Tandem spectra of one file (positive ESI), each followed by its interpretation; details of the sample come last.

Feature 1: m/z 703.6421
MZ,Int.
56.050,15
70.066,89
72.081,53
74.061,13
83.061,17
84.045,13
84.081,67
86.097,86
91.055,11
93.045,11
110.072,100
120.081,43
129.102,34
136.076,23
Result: By mass alone: 120.081 C8H10N+, 93.045 C5H5N2+, 91.055 C7H7+, 86.097 C5H12N+, 84.081 C5H10N+, 84.045 C4H6NO+, 83.061 C4H7N2+, 74.061 C3H8NO+, 72.081 C4H10N+, 70.066 C4H8N+, 56.050 C3H6N+. Commonly read as 120.081 (phenylalanine immonium), 86.097 (leucine or isoleucine immonium), 84.081 (lysine or pipecolate immonium), though other structures fit. No confident formula. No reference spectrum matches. Observed at 145 s.

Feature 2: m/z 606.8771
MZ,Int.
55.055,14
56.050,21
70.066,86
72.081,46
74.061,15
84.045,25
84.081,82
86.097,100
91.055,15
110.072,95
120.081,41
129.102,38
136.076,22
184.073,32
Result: By mass alone: 120.081 C8H10N+, 91.055 C7H7+, 86.097 C5H12N+, 84.081 C5H10N+, 84.045 C4H6NO+, 74.061 C3H8NO+, 72.081 C4H10N+, 70.066 C4H8N+, 56.050 C3H6N+, 55.055 C4H7+. Commonly read as 120.081 (phenylalanine immonium), 84.081 (lysine or pipecolate immonium), 84.045 (glutamate or glutamine fragment), though other structures fit. No confident formula. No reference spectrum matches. Observed at 146 s.

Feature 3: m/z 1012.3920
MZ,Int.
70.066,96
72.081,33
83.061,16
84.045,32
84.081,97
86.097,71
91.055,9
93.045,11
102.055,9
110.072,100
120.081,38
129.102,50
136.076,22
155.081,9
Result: By mass alone: 120.081 C8H10N+, 102.055 C4H8NO2+, 93.045 C5H5N2+, 91.055 C7H7+, 86.097 C5H12N+, 84.081 C5H10N+, 84.045 C4H6NO+, 83.061 C4H7N2+, 72.081 C4H10N+, 70.066 C4H8N+. Commonly read as 120.081 (phenylalanine immonium), 86.097 (leucine or isoleucine immonium), 84.081 (lysine or pipecolate immonium), though other structures fit. No confident formula. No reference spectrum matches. Observed at 146 s.

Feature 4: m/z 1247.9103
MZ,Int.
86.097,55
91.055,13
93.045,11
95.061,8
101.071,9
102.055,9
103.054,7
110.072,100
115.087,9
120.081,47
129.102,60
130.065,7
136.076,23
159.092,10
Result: By mass alone: 159.092 C10H11N2+, 130.065 C9H8N+, 120.081 C8H10N+, 115.087 C5H11N2O+, 103.054 C8H7+, 102.055 C4H8NO2+, 101.071 C4H9N2O+, 95.061 C5H7N2+, 93.045 C5H5N2+, 91.055 C7H7+, 86.097 C5H12N+. Commonly read as 120.081 (phenylalanine immonium), 86.097 (leucine or isoleucine immonium), though other structures fit. No confident formula. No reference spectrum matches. Observed at 147 s.

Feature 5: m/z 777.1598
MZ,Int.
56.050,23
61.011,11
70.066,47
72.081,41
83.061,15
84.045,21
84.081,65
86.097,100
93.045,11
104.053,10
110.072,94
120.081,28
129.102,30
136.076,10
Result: By mass alone: 120.081 C8H10N+, 93.045 C5H5N2+, 86.097 C5H12N+, 84.081 C5H10N+, 84.045 C4H6NO+, 83.061 C4H7N2+, 72.081 C4H10N+, 70.066 C4H8N+, 56.050 C3H6N+. Commonly read as 120.081 (phenylalanine immonium), 86.097 (leucine or isoleucine immonium), 84.081 (lysine or pipecolate immonium), though other structures fit. No confident formula. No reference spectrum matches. Observed at 148 s.

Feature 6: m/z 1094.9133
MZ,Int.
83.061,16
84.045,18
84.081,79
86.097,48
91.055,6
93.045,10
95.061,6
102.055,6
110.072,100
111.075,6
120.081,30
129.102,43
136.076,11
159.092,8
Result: By mass alone: 159.092 C10H11N2+, 120.081 C8H10N+, 102.055 C4H8NO2+, 95.061 C5H7N2+, 93.045 C5H5N2+, 91.055 C7H7+, 86.097 C5H12N+, 84.081 C5H10N+, 84.045 C4H6NO+, 83.061 C4H7N2+. Commonly read as 120.081 (phenylalanine immonium), 86.097 (leucine or isoleucine immonium), 84.081 (lysine or pipecolate immonium), though other structures fit. No confident formula. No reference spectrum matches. Observed at 148 s.

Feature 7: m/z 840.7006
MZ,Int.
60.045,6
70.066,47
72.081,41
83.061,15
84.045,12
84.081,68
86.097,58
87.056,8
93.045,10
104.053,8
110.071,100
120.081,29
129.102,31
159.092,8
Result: By mass alone: 159.092 C10H11N2+, 120.081 C8H10N+, 93.045 C5H5N2+, 87.056 C3H7N2O+, 86.097 C5H12N+, 84.081 C5H10N+, 84.045 C4H6NO+, 83.061 C4H7N2+, 72.081 C4H10N+, 70.066 C4H8N+, 60.045 C2H6NO+. Commonly read as 120.081 (phenylalanine immonium), 86.097 (leucine or isoleucine immonium), 84.081 (lysine or pipecolate immonium), though other structures fit. No confident formula. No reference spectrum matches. Observed at 149 s.

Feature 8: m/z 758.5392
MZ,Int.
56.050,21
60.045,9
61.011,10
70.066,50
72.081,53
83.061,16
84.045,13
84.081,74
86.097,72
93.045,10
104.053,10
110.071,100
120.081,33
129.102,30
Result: By mass alone: 120.081 C8H10N+, 93.045 C5H5N2+, 86.097 C5H12N+, 84.081 C5H10N+, 84.045 C4H6NO+, 83.061 C4H7N2+, 72.081 C4H10N+, 70.066 C4H8N+, 60.045 C2H6NO+, 56.050 C3H6N+. Commonly read as 120.081 (phenylalanine immonium), 86.097 (leucine or isoleucine immonium), 84.081 (lysine or pipecolate immonium), though other structures fit. No confident formula. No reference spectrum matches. Observed at 150 s.

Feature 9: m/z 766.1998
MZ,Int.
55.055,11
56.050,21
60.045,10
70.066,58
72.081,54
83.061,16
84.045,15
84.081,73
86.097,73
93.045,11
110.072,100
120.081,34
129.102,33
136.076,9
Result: By mass alone: 120.081 C8H10N+, 93.045 C5H5N2+, 86.097 C5H12N+, 84.081 C5H10N+, 84.045 C4H6NO+, 83.061 C4H7N2+, 72.081 C4H10N+, 70.066 C4H8N+, 60.045 C2H6NO+, 56.050 C3H6N+, 55.055 C4H7+. Commonly read as 120.081 (phenylalanine immonium), 86.097 (leucine or isoleucine immonium), 84.081 (lysine or pipecolate immonium), though other structures fit. No confident formula. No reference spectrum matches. Observed at 150 s.

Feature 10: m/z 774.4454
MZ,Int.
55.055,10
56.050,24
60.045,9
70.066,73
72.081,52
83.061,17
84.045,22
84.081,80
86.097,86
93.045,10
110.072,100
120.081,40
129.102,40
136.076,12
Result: By mass alone: 120.081 C8H10N+, 93.045 C5H5N2+, 86.097 C5H12N+, 84.081 C5H10N+, 84.045 C4H6NO+, 83.061 C4H7N2+, 72.081 C4H10N+, 70.066 C4H8N+, 60.045 C2H6NO+, 56.050 C3H6N+, 55.055 C4H7+. Commonly read as 120.081 (phenylalanine immonium), 86.097 (leucine or isoleucine immonium), 84.081 (lysine or pipecolate immonium), though other structures fit. No confident formula. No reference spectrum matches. Observed at 150 s.

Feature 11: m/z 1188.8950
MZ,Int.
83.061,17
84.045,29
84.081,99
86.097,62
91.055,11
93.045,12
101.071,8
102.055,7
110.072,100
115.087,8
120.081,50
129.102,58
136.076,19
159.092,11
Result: By mass alone: 159.092 C10H11N2+, 120.081 C8H10N+, 115.087 C5H11N2O+, 102.055 C4H8NO2+, 101.071 C4H9N2O+, 93.045 C5H5N2+, 91.055 C7H7+, 86.097 C5H12N+, 84.081 C5H10N+, 84.045 C4H6NO+, 83.061 C4H7N2+. Commonly read as 120.081 (phenylalanine immonium), 86.097 (leucine or isoleucine immonium), 84.081 (lysine or pipecolate immonium), though other structures fit. No confident formula. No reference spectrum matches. Observed at 150 s.

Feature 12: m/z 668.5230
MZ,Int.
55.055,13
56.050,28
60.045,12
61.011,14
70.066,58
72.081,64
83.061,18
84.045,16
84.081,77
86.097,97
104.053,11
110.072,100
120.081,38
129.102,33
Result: By mass alone: 120.081 C8H10N+, 86.097 C5H12N+, 84.081 C5H10N+, 84.045 C4H6NO+, 83.061 C4H7N2+, 72.081 C4H10N+, 70.066 C4H8N+, 60.045 C2H6NO+, 56.050 C3H6N+, 55.055 C4H7+. Commonly read as 120.081 (phenylalanine immonium), 86.097 (leucine or isoleucine immonium), 84.081 (lysine or pipecolate immonium), though other structures fit. No confident formula. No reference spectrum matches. Observed at 151 s.

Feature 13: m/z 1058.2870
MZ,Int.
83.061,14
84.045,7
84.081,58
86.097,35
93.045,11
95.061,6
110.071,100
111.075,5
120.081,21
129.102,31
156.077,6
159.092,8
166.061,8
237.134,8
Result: By mass alone: 159.092 C10H11N2+, 156.077 C6H10N3O2+, 120.081 C8H10N+, 95.061 C5H7N2+, 93.045 C5H5N2+, 86.097 C5H12N+, 84.081 C5H10N+, 84.045 C4H6NO+, 83.061 C4H7N2+. Commonly read as 120.081 (phenylalanine immonium), 86.097 (leucine or isoleucine immonium), 84.081 (lysine or pipecolate immonium), though other structures fit. No confident formula. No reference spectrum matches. Observed at 151 s.

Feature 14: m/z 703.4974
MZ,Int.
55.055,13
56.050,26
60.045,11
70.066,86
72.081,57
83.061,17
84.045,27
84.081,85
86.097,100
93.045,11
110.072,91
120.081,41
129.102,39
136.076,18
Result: By mass alone: 120.081 C8H10N+, 93.045 C5H5N2+, 86.097 C5H12N+, 84.081 C5H10N+, 84.045 C4H6NO+, 83.061 C4H7N2+, 72.081 C4H10N+, 70.066 C4H8N+, 60.045 C2H6NO+, 56.050 C3H6N+, 55.055 C4H7+. Commonly read as 120.081 (phenylalanine immonium), 84.081 (lysine or pipecolate immonium), 84.045 (glutamate or glutamine fragment), though other structures fit. No confident formula. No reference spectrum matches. Observed at 152 s.

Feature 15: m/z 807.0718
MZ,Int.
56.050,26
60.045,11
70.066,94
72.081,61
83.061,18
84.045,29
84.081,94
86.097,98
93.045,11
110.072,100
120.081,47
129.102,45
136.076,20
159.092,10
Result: By mass alone: 159.092 C10H11N2+, 120.081 C8H10N+, 93.045 C5H5N2+, 86.097 C5H12N+, 84.081 C5H10N+, 84.045 C4H6NO+, 83.061 C4H7N2+, 72.081 C4H10N+, 70.066 C4H8N+, 60.045 C2H6NO+, 56.050 C3H6N+. Commonly read as 120.081 (phenylalanine immonium), 84.081 (lysine or pipecolate immonium), 84.045 (glutamate or glutamine fragment), though other structures fit. No confident formula. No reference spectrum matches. Observed at 152 s.

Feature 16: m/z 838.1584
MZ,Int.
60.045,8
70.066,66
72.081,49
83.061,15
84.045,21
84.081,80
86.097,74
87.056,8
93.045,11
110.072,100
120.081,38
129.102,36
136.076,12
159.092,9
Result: By mass alone: 159.092 C10H11N2+, 120.081 C8H10N+, 93.045 C5H5N2+, 87.056 C3H7N2O+, 86.097 C5H12N+, 84.081 C5H10N+, 84.045 C4H6NO+, 83.061 C4H7N2+, 72.081 C4H10N+, 70.066 C4H8N+, 60.045 C2H6NO+. Commonly read as 120.081 (phenylalanine immonium), 84.081 (lysine or pipecolate immonium), 84.045 (glutamate or glutamine fragment), though other structures fit. No confident formula. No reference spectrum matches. Observed at 153 s.

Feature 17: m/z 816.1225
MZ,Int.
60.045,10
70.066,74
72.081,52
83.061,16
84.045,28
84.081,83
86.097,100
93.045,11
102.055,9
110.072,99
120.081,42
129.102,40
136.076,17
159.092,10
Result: By mass alone: 159.092 C10H11N2+, 120.081 C8H10N+, 102.055 C4H8NO2+, 93.045 C5H5N2+, 86.097 C5H12N+, 84.081 C5H10N+, 84.045 C4H6NO+, 83.061 C4H7N2+, 72.081 C4H10N+, 70.066 C4H8N+, 60.045 C2H6NO+. Commonly read as 120.081 (phenylalanine immonium), 84.081 (lysine or pipecolate immonium), 84.045 (glutamate or glutamine fragment), though other structures fit. No confident formula. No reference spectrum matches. Observed at 154 s.

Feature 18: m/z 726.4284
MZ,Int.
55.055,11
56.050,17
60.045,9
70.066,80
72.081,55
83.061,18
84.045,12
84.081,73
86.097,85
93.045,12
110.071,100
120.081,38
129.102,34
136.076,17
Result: By mass alone: 120.081 C8H10N+, 93.045 C5H5N2+, 86.097 C5H12N+, 84.081 C5H10N+, 84.045 C4H6NO+, 83.061 C4H7N2+, 72.081 C4H10N+, 70.066 C4H8N+, 60.045 C2H6NO+, 56.050 C3H6N+, 55.055 C4H7+. Commonly read as 120.081 (phenylalanine immonium), 86.097 (leucine or isoleucine immonium), 84.081 (lysine or pipecolate immonium), though other structures fit. No confident formula. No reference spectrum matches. Observed at 154 s.

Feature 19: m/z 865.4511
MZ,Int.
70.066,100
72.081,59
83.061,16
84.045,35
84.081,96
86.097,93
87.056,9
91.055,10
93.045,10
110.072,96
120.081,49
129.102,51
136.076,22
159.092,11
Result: By mass alone: 159.092 C10H11N2+, 120.081 C8H10N+, 93.045 C5H5N2+, 91.055 C7H7+, 87.056 C3H7N2O+, 86.097 C5H12N+, 84.081 C5H10N+, 84.045 C4H6NO+, 83.061 C4H7N2+, 72.081 C4H10N+, 70.066 C4H8N+. Commonly read as 120.081 (phenylalanine immonium), 84.081 (lysine or pipecolate immonium), 84.045 (glutamate or glutamine fragment), though other structures fit. No confident formula. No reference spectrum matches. Observed at 155 s.

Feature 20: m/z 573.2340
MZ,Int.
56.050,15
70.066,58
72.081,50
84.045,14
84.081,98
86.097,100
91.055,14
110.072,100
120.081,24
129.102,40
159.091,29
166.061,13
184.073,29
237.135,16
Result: By mass alone: 120.081 C8H10N+, 91.055 C7H7+, 86.097 C5H12N+, 84.081 C5H10N+, 84.045 C4H6NO+, 72.081 C4H10N+, 70.066 C4H8N+, 56.050 C3H6N+. Commonly read as 120.081 (phenylalanine immonium), 84.081 (lysine or pipecolate immonium), 70.066 (proline immonium), though other structures fit. No confident formula. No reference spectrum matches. Observed at 155 s.

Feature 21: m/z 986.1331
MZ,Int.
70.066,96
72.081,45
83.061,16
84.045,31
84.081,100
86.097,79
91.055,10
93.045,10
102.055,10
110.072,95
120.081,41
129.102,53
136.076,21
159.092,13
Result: By mass alone: 159.092 C10H11N2+, 120.081 C8H10N+, 102.055 C4H8NO2+, 93.045 C5H5N2+, 91.055 C7H7+, 86.097 C5H12N+, 84.081 C5H10N+, 84.045 C4H6NO+, 83.061 C4H7N2+, 72.081 C4H10N+, 70.066 C4H8N+. Commonly read as 120.081 (phenylalanine immonium), 84.081 (lysine or pipecolate immonium), 84.045 (glutamate or glutamine fragment), though other structures fit. No confident formula. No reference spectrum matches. Observed at 157 s.

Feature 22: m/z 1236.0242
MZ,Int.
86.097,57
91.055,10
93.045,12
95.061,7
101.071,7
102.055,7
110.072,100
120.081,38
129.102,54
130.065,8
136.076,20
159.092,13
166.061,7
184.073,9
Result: By mass alone: 159.092 C10H11N2+, 130.065 C9H8N+, 120.081 C8H10N+, 102.055 C4H8NO2+, 101.071 C4H9N2O+, 95.061 C5H7N2+, 93.045 C5H5N2+, 91.055 C7H7+, 86.097 C5H12N+. Commonly read as 120.081 (phenylalanine immonium), though other structures fit. No confident formula. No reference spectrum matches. Observed at 157 s.

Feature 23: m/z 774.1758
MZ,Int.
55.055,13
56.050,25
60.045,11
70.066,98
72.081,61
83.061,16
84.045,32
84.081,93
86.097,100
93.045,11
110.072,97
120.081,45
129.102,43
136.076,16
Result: By mass alone: 120.081 C8H10N+, 93.045 C5H5N2+, 86.097 C5H12N+, 84.081 C5H10N+, 84.045 C4H6NO+, 83.061 C4H7N2+, 72.081 C4H10N+, 70.066 C4H8N+, 60.045 C2H6NO+, 56.050 C3H6N+, 55.055 C4H7+. Commonly read as 120.081 (phenylalanine immonium), 84.081 (lysine or pipecolate immonium), 84.045 (glutamate or glutamine fragment), though other structures fit. No confident formula. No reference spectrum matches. Observed at 157 s.

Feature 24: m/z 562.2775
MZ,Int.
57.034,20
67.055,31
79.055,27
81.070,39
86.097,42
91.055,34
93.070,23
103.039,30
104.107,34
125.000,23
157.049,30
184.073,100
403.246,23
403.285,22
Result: By mass alone: 104.107 C5H14NO+, 103.039 C4H7O3+, 93.070 C7H9+, 91.055 C7H7+, 86.097 C5H12N+, 81.070 C6H9+, 79.055 C6H7+, 67.055 C5H7+, 57.034 C3H5O+. Commonly read as 104.107 (choline), 91.055 (benzyl or tropylium), though other structures fit. Candidate ion formulas, none certain: C26H45NO10P+ 0.12. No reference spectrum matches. Observed at 163 s.

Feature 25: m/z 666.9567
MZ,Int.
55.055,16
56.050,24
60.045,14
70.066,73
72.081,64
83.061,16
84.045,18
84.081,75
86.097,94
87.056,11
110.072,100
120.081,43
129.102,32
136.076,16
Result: By mass alone: 120.081 C8H10N+, 87.056 C3H7N2O+, 86.097 C5H12N+, 84.081 C5H10N+, 84.045 C4H6NO+, 83.061 C4H7N2+, 72.081 C4H10N+, 70.066 C4H8N+, 60.045 C2H6NO+, 56.050 C3H6N+, 55.055 C4H7+. Commonly read as 120.081 (phenylalanine immonium), 84.081 (lysine or pipecolate immonium), 84.045 (glutamate or glutamine fragment), though other structures fit. No confident formula. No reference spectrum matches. Observed at 163 s.

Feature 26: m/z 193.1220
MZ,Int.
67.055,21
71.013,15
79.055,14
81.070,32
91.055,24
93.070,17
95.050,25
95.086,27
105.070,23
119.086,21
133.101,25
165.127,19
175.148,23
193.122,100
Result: Losses from the precursor: CO to 165.127, C2H4O2 to 133.101. By mass alone: 133.101 C10H13+, 119.086 C9H11+, 105.070 C8H9+, 95.086 C7H11+, 93.070 C7H9+, 91.055 C7H7+, 81.070 C6H9+, 79.055 C6H7+, 71.013 C3H3O2+, 67.055 C5H7+. Commonly read as 91.055 (benzyl or tropylium), though other structures fit. No confident formula. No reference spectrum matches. Observed at 164 s.

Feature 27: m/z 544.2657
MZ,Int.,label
57.034,35,C3H5O+
67.055,39,C5H7+
71.086,57,C5H11+
79.055,32,C6H7+
81.070,34,C6H9+
86.097,49,C5H12N+
91.055,56,C7H7+
103.039,51,C4H7O3+
104.107,54,C5H14NO+
117.070,34,C9H9+
119.086,31,C9H11+
184.073,100,
403.246,93,C22H36NaO5+
403.285,70,
Result: Ion formula probably C24H44NNaO9P+. This ion alone may not settle the call. Observed at 165 s.

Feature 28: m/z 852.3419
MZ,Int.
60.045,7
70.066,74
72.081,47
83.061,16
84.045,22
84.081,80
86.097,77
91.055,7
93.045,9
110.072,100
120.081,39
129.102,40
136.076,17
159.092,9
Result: By mass alone: 159.092 C10H11N2+, 120.081 C8H10N+, 93.045 C5H5N2+, 91.055 C7H7+, 86.097 C5H12N+, 84.081 C5H10N+, 84.045 C4H6NO+, 83.061 C4H7N2+, 72.081 C4H10N+, 70.066 C4H8N+, 60.045 C2H6NO+. Commonly read as 120.081 (phenylalanine immonium), 84.081 (lysine or pipecolate immonium), 84.045 (glutamate or glutamine fragment), though other structures fit. No confident formula. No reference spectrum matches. Observed at 166 s.

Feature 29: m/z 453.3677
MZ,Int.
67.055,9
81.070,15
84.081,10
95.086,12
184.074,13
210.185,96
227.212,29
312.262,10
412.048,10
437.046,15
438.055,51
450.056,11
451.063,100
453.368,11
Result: Ion formula probably C26H49N2O4+. A better scan would help confirm this. Observed at 167 s.

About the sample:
Organism or sample type: Golden Syrian hamster
Instrument: Q Exactive Plus
Study design: Golden Syrian hamsters were infected with Leishmania donovani, some also given antibiotics (ABX), alongside naive controls. Liver, gut and spleen extracts were profiled by untargeted LC-MS to find metabolites perturbed by infection in each organ.
Sample metadata: health: infected with Leishmania donovani; method: C8 column, positive mode, Q Exactive Plus; treatment: no antibiotics; material: spleen
Title: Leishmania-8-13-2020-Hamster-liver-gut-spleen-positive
